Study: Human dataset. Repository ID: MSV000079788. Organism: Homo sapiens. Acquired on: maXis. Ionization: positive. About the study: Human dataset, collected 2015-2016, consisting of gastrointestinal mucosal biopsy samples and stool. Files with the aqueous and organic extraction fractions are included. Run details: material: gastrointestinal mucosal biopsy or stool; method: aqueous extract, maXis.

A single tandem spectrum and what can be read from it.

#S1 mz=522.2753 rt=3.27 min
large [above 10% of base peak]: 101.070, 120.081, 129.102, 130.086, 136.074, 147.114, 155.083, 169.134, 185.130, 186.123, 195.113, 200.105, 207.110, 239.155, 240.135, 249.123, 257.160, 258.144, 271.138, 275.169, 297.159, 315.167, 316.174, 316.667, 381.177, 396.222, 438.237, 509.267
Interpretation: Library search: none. No confident formula. Small ions: 101.070 C4H9N2O+.
